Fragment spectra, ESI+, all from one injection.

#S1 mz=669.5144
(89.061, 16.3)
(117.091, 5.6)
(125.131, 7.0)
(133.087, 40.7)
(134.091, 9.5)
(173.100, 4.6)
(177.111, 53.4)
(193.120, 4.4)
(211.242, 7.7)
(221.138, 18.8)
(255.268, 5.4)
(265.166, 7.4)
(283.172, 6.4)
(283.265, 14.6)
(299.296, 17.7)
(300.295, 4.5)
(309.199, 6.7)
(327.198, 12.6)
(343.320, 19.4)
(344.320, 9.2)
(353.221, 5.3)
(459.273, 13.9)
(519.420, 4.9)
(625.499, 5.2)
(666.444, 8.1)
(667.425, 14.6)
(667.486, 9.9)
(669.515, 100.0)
Ion C35H73O11+, likely [M+H]+ of C35H72O11; structure open. Class: Organooxygen compounds. Retention 7.6 min.
Annotated peaks: 89.061 C4H9O2+ | 117.091 C6H13O2+ | 133.087 C6H13O3+ | 177.111 C8H17O4+ | 211.242 C15H31+ | 221.138 C10H21O5+ | 255.268 C17H35O+ | 265.166 C12H25O6+ | 283.265 C18H35O2+ | 299.296 C19H39O2+ | 343.320 C21H43O3+ | 669.515 C35H73O11+ (precursor)
Chance of each structure for C35H72O11 [M+H]+: CCCCCCCCCCCCCCCOCCOCCOCCOCCOCCOCCOCCOCCOCCOCCO: 37% | other: 63%

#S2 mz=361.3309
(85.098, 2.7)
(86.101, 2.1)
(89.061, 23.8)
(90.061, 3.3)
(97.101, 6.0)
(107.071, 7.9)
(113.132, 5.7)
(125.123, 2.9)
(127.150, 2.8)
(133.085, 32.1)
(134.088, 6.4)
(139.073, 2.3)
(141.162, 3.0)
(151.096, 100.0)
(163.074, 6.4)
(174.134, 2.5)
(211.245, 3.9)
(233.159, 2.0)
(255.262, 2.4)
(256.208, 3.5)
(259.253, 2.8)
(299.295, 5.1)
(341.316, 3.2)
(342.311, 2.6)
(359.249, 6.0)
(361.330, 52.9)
Tentatively 2-[2-(2-pentadecoxyethoxy)ethoxy]ethanol, CCCCCCCCCCCCCCCOCCOCCOCCO or a related isomer (C21H44O4, [M+H]+). Class: Organooxygen compounds. Retention 7.8 min.
Annotated peaks: 97.101 C7H13+ | 107.071 C4H11O3+ | 113.132 C8H17+ | 151.096 C6H15O4+ | 299.295 C19H39O2+ (loss of C2H6O2) | 361.330 C21H45O4+ (precursor)
Chance of each structure for C21H44O4 [M+H]+: 2-[2-(2-pentadecoxyethoxy)ethoxy]ethanol, CCCCCCCCCCCCCCCOCCOCCOCCO: 66% | other: 34%

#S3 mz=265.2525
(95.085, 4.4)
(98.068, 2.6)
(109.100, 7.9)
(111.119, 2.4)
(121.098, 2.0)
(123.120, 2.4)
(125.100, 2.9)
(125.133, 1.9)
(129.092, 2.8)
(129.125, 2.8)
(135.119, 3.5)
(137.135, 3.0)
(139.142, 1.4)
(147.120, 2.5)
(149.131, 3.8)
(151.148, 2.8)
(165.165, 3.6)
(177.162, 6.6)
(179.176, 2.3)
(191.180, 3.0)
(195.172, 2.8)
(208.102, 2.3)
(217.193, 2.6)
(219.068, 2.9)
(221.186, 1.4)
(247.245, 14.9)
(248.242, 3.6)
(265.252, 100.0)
The ion is C18H33O+. Retention 7.8 min.

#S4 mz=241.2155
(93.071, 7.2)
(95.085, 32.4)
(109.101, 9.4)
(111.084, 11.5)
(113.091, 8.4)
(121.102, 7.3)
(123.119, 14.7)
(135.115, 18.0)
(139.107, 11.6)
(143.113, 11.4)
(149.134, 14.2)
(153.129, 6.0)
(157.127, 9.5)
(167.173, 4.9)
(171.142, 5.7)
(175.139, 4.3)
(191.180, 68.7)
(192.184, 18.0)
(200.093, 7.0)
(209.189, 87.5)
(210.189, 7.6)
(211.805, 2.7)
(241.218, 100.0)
Ion C15H29O2+, likely [M+H]+ of C15H28O2; structure open. A better scan would help confirm this. Retention 7.6 min.
Annotated peaks: 93.071 C7H9+ | 95.085 C7H11+ | 109.101 C8H13+ | 121.102 C9H13+ | 191.180 C14H23+ (loss of CH6O2) | 209.189 C14H25O+ (loss of CH4O) | 241.218 C15H29O2+ (precursor)

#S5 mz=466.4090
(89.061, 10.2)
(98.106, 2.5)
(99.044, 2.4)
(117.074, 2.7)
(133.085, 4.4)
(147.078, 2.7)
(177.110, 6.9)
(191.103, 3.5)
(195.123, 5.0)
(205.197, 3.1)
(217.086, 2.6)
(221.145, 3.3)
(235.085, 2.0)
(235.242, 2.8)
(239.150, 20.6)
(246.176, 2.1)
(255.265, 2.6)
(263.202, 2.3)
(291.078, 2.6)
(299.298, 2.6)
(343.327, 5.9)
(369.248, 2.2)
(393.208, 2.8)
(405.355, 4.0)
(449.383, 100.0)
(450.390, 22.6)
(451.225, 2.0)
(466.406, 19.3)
Tentative composition C25H56NO6+. This ion alone may not settle the call. Retention 7.7 min.
Annotated peaks: 195.123 C8H19O5+ | 239.150 C10H23O6+ | 449.383 C25H53O6+ (loss of NH3) | 466.406 C25H56NO6+ (precursor)

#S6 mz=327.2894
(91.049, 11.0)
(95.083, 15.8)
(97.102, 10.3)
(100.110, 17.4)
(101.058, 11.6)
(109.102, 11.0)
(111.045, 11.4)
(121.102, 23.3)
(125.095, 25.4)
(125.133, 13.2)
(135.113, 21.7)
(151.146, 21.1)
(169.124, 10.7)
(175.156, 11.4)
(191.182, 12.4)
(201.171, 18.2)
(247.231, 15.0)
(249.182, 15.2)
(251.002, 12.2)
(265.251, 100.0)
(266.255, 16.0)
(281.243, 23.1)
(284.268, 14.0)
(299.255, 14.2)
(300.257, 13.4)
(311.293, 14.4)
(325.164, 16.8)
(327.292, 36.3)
Tentative composition C20H39O3+. Retention 7.8 min.

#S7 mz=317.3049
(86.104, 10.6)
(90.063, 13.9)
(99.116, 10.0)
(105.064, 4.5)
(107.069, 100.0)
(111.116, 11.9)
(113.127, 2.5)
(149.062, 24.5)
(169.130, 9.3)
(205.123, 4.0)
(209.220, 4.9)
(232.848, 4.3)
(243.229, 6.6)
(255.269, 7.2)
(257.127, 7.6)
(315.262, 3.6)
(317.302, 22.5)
Tentative composition C19H41O3+. Retention 7.8 min.
Annotated peaks: 99.116 C7H15+ | 107.069 C4H11O3+ | 111.116 C8H15+ | 255.269 C17H35O+ (loss of C2H6O2) | 317.302 C19H41O3+ (precursor)
Chance of each structure for C19H40O3 [M+H]+: 5-butoxyperoxy-5-butylundecane, CCCCCCC(CCCC)(CCCC)OOOCCCC: 5% | 5-butoxyperoxypentadecane, CCCCCCCCCCC(CCCC)OOOCCCC: 4% | 3-(7-butylundecoxy)-2-methoxypropan-1-ol, CCCCC(CCCC)CCCCCCOCC(CO)OC: 3% | other: 88%

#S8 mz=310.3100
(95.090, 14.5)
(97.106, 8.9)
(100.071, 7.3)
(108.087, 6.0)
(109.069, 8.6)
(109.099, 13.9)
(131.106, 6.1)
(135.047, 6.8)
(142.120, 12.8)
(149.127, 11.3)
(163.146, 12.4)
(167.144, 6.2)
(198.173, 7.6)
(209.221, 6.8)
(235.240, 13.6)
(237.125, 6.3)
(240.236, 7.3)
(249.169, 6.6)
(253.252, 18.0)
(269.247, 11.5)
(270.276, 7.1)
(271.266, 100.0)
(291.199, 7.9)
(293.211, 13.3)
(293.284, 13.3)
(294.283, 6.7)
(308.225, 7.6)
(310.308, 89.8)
Tentative composition C20H40NO+. Much of the strong signal is not assigned to this ion. Retention 7.8 min.

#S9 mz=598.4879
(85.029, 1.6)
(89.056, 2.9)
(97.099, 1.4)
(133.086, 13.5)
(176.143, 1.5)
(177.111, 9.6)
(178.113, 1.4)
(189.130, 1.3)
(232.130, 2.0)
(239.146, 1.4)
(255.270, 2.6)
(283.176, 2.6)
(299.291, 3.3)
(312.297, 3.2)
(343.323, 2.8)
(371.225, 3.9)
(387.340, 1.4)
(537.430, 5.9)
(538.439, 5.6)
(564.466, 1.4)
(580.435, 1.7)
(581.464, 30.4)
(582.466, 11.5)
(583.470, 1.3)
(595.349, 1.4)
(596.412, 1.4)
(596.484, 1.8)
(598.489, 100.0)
Ion C31H68NO9+, likely [M+NH4]+ of C31H64O9; structure open. Retention 7.6 min.
Annotated peaks: 85.029 C4H5O2+ | 176.143 C12H18N+ | 283.176 C12H27O7+ | 371.225 C16H35O9+ | 581.464 C31H65O9+ (loss of NH3) | 598.489 C31H68NO9+ (precursor)
Chance of each structure for C31H64O9 [M+NH4]+: CCCCCCCCCCCCCCCOCCOCCOCCOCCOCCOCCOCCOCCO: 51% | other: 49%

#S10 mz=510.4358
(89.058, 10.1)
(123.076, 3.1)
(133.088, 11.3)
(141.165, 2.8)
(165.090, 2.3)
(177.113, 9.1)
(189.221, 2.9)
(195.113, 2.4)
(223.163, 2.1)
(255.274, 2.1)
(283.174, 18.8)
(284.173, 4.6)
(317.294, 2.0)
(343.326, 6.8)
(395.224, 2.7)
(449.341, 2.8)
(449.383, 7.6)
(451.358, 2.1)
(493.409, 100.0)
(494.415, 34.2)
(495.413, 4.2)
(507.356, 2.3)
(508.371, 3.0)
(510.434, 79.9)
Tentatively CCCCCCCCCCCCCCCOCCOCCOCCOCCOCCOCCO or a related isomer (C27H56O7, [M+NH4]+). Class: Organooxygen compounds. Retention 7.7 min.
Annotated peaks: 283.174 C12H27O7+ | 449.383 C25H53O6+ (loss of C2H7NO) | 493.409 C27H57O7+ (loss of NH3) | 510.434 C27H60NO7+ (precursor)
Chance of each structure for C27H56O7 [M+NH4]+: CCCCCCCCCCCCCCCOCCOCCOCCOCCOCCOCCO: 61% | other: 39%

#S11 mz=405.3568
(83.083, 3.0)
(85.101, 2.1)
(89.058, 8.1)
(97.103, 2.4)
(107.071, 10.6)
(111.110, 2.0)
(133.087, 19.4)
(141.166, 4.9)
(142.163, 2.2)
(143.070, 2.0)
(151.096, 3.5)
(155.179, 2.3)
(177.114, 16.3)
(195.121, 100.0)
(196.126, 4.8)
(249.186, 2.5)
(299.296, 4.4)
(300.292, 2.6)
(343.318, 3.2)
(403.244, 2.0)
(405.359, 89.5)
Tentatively 2-[2-[2-(2-pentadecoxyethoxy)ethoxy]ethoxy]ethanol, CCCCCCCCCCCCCCCOCCOCCOCCOCCO or a related isomer (C23H48O5, [M+H]+). Class: Organooxygen compounds. Retention 7.7 min.
Annotated peaks: 107.071 C4H11O3+ | 195.121 C8H19O5+ | 299.296 C19H39O2+ | 405.359 C23H49O5+ (precursor)
Chance of each structure for C23H48O5 [M+H]+: 2-[2-[2-(2-pentadecoxyethoxy)ethoxy]ethoxy]ethanol, CCCCCCCCCCCCCCCOCCOCCOCCOCCO: 64% | other: 36%

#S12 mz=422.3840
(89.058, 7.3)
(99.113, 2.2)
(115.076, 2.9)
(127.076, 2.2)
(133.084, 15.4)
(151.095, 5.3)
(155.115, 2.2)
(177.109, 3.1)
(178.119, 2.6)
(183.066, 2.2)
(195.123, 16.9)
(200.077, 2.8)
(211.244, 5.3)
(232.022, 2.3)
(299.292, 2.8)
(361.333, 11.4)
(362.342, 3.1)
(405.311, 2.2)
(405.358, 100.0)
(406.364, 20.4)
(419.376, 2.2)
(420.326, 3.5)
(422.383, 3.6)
Tentative composition C23H52NO5+. A better scan would help confirm this. Retention 7.7 min.
Annotated peaks: 195.123 C8H19O5+ | 361.333 C21H45O4+ (loss of C2H7NO) | 405.358 C23H49O5+ (loss of NH3) | 422.383 C23H52NO5+ (precursor)
Chance of each structure for C23H48O5 [M+NH4]+: 2-[2-[2-(2-pentadecoxyethoxy)ethoxy]ethoxy]ethanol, CCCCCCCCCCCCCCCOCCOCCOCCOCCO: 24% | other: 76%

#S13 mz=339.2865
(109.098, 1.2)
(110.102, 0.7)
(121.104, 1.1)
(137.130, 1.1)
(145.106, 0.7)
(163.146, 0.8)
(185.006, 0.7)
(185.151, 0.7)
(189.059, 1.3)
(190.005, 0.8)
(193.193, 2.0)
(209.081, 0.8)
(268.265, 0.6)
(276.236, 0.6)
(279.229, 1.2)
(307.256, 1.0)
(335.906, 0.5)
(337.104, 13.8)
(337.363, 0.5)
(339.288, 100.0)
Tentative composition C21H39O3+. A better scan would help confirm this. Retention 7.8 min.

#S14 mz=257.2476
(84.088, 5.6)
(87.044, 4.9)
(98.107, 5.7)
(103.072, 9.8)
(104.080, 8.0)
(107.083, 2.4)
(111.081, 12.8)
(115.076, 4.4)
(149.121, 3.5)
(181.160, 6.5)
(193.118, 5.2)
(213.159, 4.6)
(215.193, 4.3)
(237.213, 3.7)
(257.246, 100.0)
The ion is C16H33O2+. A better scan would help confirm this. Retention 7.6 min.

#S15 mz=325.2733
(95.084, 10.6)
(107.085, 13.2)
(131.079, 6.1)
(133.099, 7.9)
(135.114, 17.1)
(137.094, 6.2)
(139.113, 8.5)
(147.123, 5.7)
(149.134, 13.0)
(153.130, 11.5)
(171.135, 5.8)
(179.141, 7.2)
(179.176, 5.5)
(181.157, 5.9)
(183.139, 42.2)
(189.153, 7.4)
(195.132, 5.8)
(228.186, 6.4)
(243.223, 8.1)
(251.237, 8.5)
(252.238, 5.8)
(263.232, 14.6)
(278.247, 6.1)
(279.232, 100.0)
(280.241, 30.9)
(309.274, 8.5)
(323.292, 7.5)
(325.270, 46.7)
Tentative composition C20H37O3+. Retention 7.6 min.
Annotated peaks: 107.085 C8H11+ | 179.141 C12H19O+ | 181.157 C12H21O+ | 183.139 C11H19O2+ | 251.237 C17H31O+ (loss of C3H6O2) | 279.232 C18H31O2+ (loss of C2H6O) | 325.270 C20H37O3+ (precursor)

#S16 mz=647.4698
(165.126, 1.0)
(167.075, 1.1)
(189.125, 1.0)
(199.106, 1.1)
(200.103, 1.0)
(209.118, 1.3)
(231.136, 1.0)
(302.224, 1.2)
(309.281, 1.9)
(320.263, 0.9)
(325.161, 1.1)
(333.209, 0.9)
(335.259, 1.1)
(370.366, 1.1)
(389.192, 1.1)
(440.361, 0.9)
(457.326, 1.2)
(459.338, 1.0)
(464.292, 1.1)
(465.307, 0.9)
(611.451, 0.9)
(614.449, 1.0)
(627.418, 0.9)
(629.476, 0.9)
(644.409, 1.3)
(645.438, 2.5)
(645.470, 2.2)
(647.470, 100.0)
Tentative composition C33H68NaO10+. This ion alone may not settle the call. Retention 7.7 min.

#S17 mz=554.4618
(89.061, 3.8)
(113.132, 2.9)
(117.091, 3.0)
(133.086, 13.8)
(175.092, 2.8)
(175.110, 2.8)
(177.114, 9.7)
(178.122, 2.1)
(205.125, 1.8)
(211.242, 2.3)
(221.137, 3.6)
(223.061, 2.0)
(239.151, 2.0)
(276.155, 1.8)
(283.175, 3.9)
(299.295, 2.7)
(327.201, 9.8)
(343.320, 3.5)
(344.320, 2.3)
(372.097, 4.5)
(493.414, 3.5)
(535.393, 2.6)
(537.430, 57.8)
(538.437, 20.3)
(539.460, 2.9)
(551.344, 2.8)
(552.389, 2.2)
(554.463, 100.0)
The ion is C29H64NO8+. This ion alone may not settle the call. Retention 7.7 min.

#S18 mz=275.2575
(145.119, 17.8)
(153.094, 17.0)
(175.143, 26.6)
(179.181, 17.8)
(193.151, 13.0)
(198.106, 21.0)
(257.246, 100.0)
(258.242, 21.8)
Tentative composition C16H35O3+. Retention 7.6 min.

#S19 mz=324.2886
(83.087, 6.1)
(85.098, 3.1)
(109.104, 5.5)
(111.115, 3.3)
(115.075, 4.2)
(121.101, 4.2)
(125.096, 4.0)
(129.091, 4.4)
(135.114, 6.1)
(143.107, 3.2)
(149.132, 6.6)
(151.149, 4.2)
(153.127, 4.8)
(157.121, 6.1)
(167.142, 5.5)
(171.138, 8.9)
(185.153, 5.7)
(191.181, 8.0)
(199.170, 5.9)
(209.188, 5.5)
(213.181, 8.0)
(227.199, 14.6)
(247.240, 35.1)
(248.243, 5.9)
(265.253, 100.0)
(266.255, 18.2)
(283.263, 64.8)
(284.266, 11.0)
Tentative composition C20H38NO2+. Retention 7.8 min.
Annotated peaks: 83.087 C6H11+ | 115.075 C6H11O2+ | 121.101 C9H13+ | 125.096 C8H13O+ | 129.091 C7H13O2+ | 149.132 C11H17+ | 151.149 C11H19+ | 153.127 C10H17O+ | 167.142 C11H19O+ | 171.138 C10H19O2+ | 185.153 C11H21O2+ | 191.181 C14H23+ | 199.170 C12H23O2+ | 227.199 C14H27O2+ (loss of C6H11N) | 247.240 C18H31+ (loss of C2H7NO2) | 265.253 C18H33O+ (loss of C2H5NO) | 283.263 C18H35O2+ (loss of C2H3N)

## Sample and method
Source: Homo sapiens
Acquired on: maXis
Preparation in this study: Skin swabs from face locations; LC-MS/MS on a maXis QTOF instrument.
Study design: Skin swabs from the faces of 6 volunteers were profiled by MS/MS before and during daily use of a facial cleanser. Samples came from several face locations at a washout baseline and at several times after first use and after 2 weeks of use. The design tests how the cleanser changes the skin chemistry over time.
This injection: time: day 1, 4 hours after first use; treatment: Colgate facial cleanser; material: facial skin swab
Dataset: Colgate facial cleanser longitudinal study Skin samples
